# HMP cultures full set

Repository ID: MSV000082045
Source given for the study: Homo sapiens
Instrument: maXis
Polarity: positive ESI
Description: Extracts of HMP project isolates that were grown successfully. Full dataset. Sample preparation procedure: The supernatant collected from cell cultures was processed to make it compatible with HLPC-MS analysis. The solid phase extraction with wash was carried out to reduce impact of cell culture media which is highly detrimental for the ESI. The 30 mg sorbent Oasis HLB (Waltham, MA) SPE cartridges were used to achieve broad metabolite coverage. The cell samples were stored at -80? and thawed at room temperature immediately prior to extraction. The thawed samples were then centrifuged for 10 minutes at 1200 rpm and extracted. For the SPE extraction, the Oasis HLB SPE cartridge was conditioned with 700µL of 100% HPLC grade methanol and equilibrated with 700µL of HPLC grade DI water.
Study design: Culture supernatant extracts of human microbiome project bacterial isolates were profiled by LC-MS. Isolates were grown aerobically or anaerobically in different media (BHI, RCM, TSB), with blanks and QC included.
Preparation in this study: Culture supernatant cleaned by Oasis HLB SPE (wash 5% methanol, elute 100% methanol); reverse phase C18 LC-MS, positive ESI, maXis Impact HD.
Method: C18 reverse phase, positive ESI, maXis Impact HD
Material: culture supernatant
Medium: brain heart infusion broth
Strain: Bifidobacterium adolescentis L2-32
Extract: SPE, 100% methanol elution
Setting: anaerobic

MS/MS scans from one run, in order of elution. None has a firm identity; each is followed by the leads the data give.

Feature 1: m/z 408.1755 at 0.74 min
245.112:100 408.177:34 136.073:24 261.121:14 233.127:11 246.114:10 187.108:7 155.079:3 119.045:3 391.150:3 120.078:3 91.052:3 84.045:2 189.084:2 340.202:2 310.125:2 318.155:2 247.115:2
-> [M+H]+ of C19H25N3O7; probably Tyr-Pro-Glu, NC(Cc1ccc(O)cc1)C(=O)N1CCCC1C(=O)NC(CCC(=O)O)C(=O)O or a near isomer.
Annotated peaks: 187.108: C8H15N2O3+ | 233.127: C13H17N2O2+ loss of C6H9NO5 | 245.112: C10H17N2O5+ loss of C9H9NO2 | 261.121: C14H17N2O3+ loss of C5H9NO4 | 408.177: precursor
Structure candidates for C19H25N3O7 [M+H]+, most likely first: Tyr-Pro-Glu, NC(Cc1ccc(O)cc1)C(=O)N1CCCC1C(=O)NC(CCC(=O)O)C(=O)O (0.74) | none of these (0.26)

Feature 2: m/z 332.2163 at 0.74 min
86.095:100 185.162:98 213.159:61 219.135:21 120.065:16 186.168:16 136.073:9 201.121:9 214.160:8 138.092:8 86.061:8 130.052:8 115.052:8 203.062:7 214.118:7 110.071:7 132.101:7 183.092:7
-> C15H30N3O5+; most likely C15H29N3O5 as [M+H]+. No structure assigned.

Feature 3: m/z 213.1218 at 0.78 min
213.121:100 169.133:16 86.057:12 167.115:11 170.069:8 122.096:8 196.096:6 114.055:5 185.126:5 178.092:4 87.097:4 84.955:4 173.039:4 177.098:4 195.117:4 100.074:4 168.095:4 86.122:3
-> Mass differences fit NH3 to 196.096, CO to 185.126. By mass alone: 122.096 C8H12N+, 114.055 C5H8NO2+.

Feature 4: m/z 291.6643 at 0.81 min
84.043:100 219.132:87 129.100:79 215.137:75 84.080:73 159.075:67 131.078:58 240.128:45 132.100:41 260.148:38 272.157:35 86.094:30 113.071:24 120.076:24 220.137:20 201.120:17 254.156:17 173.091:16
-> By mass alone: 84.080 C5H10N+.

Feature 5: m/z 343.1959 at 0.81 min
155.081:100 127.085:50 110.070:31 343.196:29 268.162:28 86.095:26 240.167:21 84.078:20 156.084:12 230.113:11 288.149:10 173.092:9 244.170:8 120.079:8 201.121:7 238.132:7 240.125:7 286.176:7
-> C15H27N4O5+; most likely C15H26N4O5 as [M+H]+. No structure assigned. A better scan would help confirm this.
Annotated peaks: 86.095: C5H12N+ | 120.079: C8H10N+ | 127.085: C6H11N2O+ | 155.081: C7H11N2O2+ loss of C8H16N2O3 | 173.092: C7H13N2O3+ loss of C8H14N2O2 | 201.121: C9H17N2O3+ loss of C6H10N2O2 | 230.113: C9H16N3O4+ loss of C6H11NO | 286.176: C13H24N3O4+ loss of C2H3NO | 343.196: precursor

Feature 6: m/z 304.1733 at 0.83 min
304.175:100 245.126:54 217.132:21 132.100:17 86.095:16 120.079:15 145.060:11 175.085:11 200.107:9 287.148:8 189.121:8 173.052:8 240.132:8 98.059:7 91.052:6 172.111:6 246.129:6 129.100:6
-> Unknown.

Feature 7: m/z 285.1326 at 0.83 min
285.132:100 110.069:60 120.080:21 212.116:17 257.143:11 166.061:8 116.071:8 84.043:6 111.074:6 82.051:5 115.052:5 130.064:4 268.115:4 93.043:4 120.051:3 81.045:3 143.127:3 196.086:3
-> Ion formula probably C15H17N4O2+. A better scan would help confirm this.

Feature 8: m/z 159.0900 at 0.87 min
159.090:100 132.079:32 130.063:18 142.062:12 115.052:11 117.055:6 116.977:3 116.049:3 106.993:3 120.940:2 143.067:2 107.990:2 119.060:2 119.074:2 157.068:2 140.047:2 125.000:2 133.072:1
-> Mass differences fit NH3 to 142.062, HCN to 132.079. By mass alone: 117.055 C5H9O3+, 116.049 C8H6N+. Formula candidates: C8H12N2Na+ (58% of fragment height).

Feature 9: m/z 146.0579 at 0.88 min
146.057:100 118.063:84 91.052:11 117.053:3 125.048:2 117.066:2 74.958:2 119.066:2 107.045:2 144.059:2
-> C7H9NNaO+; most likely C7H9NO as [M+Na]+. No structure assigned. A better scan would help confirm this.
Annotated peaks: 118.063: C6H9NNa+ loss of CO | 146.057: precursor
Structure candidates for C7H9NO [M+Na]+, most likely first: 4-(Methylamino)phenol, CNc1ccc(O)cc1 (0.10) | none of these (0.90)

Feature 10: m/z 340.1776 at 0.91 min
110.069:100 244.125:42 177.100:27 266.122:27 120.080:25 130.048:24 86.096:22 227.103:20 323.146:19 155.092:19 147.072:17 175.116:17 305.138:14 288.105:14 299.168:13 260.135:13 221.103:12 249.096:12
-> Ion formula probably C18H22N5O2+. A better scan would help confirm this. Some main peaks are unassigned, so the spectrum may be mixed.

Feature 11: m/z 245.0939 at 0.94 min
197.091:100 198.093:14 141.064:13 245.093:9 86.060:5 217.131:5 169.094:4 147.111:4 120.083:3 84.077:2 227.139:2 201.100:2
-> Tentatively CSCCC1NC(=O)C2CC(O)CN2C1=O or a related isomer (C10H16N2O3S, [M+H]+). Class: Carboxylic acids and derivatives.
Annotated peaks: 86.060: C4H8NO+ loss of C6H9NO2S | 197.091: C9H13N2O3+ loss of CH4S | 245.093: precursor
Structure candidates for C10H16N2O3S [M+H]+, most likely first: CSCCC1NC(=O)C2CC(O)CN2C1=O (0.61) | none of these (0.39)

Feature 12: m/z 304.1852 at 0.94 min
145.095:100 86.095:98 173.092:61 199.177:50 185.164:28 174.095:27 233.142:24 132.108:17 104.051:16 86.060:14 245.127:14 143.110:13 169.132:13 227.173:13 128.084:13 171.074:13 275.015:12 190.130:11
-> The ion is C13H26N3O5+. A better scan would help confirm this.

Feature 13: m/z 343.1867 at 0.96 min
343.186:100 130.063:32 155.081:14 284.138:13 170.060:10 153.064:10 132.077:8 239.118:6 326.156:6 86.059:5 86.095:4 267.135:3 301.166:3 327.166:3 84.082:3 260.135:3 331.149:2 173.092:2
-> The ion is C17H23N6O2+. Class: Indoles and derivatives. A better scan would help confirm this.
Annotated peaks: 84.082: C5H10N+ | 86.059: C4H8NO+ | 132.077: C4H10N3O2+ | 153.064: C5H7N5O+• | 155.081: C7H11N2O2+ loss of C10H12N4 | 170.060: C11H8NO+ loss of C6H15N5O | 239.118: C15H15N2O+ loss of C2H8N4O | 267.135: C14H15N6+ loss of C3H8O2 | 284.138: C16H18N3O2+ loss of CH5N3 | 301.166: C16H21N4O2+ loss of CH2N2 | 343.186: precursor

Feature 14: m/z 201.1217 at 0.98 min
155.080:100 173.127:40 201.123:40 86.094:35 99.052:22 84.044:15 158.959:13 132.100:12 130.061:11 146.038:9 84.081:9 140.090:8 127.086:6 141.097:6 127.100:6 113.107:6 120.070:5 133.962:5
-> The ion is C9H17N2O3+. A better scan would help confirm this. Some main peaks are unassigned, so the spectrum may be mixed.

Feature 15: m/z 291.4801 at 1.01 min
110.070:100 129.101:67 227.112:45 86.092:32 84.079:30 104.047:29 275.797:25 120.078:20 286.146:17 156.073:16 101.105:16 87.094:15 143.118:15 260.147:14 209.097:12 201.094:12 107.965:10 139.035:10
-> Unknown.

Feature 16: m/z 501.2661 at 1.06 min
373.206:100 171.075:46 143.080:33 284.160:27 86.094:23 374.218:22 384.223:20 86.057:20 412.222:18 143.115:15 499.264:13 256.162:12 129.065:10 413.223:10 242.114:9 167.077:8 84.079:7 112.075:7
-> C21H37N6O8+; most likely C21H36N6O8 as [M+H]+. No structure assigned.
Annotated peaks: 112.075: C6H10NO+ | 129.065: C5H9N2O2+ | 143.080: C6H11N2O2+ | 171.075: C7H11N2O3+ | 242.114: C10H16N3O4+ | 256.162: C7H22N5O5+ | 284.160: C13H22N3O4+ | 384.223: C17H30N5O5+ loss of C4H7NO3

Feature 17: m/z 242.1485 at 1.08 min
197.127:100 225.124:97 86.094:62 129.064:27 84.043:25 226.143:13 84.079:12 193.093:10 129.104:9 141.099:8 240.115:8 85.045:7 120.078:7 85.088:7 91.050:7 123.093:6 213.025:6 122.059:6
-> C11H20N3O3+; most likely C11H19N3O3 as [M+H]+. No structure assigned. A better scan would help confirm this.
Annotated peaks: 84.043: C4H6NO+ loss of C7H14N2O2 | 91.050: C2H7N2O2+ loss of C9H13NO | 122.059: C7H8NO+ loss of C4H12N2O2 | 197.127: C10H17N2O2+ loss of CH3NO | 225.124: C11H17N2O3+ loss of NH3

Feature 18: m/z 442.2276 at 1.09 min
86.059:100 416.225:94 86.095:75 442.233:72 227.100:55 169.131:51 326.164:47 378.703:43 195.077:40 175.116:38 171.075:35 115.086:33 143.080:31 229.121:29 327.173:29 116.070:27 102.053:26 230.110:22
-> By mass alone: 116.070 C5H10NO2+, 115.086 C5H11N2O+, 86.059 C4H8NO+.

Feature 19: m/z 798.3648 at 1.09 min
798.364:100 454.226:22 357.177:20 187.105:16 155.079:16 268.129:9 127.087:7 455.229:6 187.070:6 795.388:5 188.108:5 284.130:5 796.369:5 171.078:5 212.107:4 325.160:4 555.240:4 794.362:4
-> C33H52N9O14+; most likely C33H51N9O14 as [M+H]+. No structure assigned. A better scan would help confirm this.
Annotated peaks: 127.087: C6H11N2O+ | 171.078: C10H9N3+• | 187.070: C7H11N2O4+ | 212.107: C14H14NO+ | 798.364: precursor

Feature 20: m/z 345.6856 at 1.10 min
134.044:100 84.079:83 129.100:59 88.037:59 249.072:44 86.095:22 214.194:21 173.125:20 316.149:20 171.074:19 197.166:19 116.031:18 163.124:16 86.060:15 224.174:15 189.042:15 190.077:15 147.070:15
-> By mass alone: 86.060 C4H8NO+.

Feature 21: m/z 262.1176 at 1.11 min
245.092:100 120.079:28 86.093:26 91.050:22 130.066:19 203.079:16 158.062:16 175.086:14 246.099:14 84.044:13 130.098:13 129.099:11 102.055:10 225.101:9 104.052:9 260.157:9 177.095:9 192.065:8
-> Ion formula probably C13H16N3O3+.
Annotated peaks: 84.044: C4H6NO+ loss of C9H10N2O2 | 91.050: C2H7N2O2+ loss of C11H9NO | 102.055: C4H8NO2+ loss of C9H8N2O | 130.066: C9H8N+ loss of C4H8N2O3 | 130.098: C5H12N3O+ loss of C8H4O2 | 175.086: C10H11N2O+ loss of C3H5NO2 | 192.065: C10H10NO3+ loss of C3H6N2 | 245.092: C13H13N2O3+ loss of NH3 | 246.099: C13H14N2O3+•

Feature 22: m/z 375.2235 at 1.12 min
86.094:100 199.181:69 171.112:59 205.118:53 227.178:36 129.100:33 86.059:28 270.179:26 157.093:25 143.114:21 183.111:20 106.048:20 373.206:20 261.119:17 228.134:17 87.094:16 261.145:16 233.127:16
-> C16H31N4O6+; most likely C16H30N4O6 as [M+H]+. No structure assigned. Class: Polypeptides.
Annotated peaks: 171.112: C8H15N2O2+ | 183.111: C9H15N2O2+ loss of C7H16N2O4 | 199.181: C11H23N2O+ loss of C5H8N2O5 | 205.118: C8H17N2O4+ loss of C8H14N2O2 | 228.134: C10H18N3O3+ loss of C6H13NO3 | 233.127: C13H17N2O2+ loss of C3H14N2O4 | 261.119: C9H17N4O5+ loss of C7H14O | 261.145: C11H21N2O5+ loss of C5H10N2O | 270.179: C13H24N3O3+ loss of C3H7NO3

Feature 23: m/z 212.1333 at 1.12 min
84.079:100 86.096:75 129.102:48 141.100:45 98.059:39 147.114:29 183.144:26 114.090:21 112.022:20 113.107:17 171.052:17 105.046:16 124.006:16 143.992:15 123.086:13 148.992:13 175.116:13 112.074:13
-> Unknown.

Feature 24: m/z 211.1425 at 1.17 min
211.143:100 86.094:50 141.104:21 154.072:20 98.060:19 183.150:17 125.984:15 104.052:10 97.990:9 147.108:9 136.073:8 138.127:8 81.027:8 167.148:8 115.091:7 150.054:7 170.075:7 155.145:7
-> The ion is C11H19N2O2+. A better scan would help confirm this.

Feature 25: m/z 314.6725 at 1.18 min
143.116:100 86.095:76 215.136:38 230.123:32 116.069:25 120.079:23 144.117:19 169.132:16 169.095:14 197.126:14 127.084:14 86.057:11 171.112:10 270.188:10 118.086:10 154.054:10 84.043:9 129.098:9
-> Not annotated.
